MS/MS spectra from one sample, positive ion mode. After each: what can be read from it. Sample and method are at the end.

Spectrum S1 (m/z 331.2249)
strong (>30%): 85.0286 [C4H5O2+] 149.0600 [C9H9O2+]
medium (5-30%): 60.0813 86.0319 99.0441 [C5H7O2+] 104.1071 105.0337 [C7H5O+] 109.1015 [C8H13+] 150.0633 159.0280 271.1913 314.0844 331.2249 [precursor]
weak (<5%): 95.0856 [C7H11+]
Call: Tentatively the lipid FA 18:3;O methyl ester (C19H32O3, [M+Na]+). This ion alone may not settle the call. tR 22 s.

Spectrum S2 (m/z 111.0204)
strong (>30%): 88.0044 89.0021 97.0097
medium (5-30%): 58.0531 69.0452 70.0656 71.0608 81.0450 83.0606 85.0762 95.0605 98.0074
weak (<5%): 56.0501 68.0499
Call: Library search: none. Formula: undetermined. tR 23 s.

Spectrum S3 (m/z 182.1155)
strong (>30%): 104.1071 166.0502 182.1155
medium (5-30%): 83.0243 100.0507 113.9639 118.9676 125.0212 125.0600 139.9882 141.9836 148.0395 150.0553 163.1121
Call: Tentative composition C8H17NNaO2+. This ion alone may not settle the call. tR 24 s.

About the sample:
Organism: Mus musculus
Acquired on: Q Exactive
Preparation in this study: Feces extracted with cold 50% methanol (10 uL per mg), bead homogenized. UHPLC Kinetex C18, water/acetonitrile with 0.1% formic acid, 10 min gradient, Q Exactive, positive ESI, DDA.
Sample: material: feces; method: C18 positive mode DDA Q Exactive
Study: Maternal Infant Mouse Antibiotics
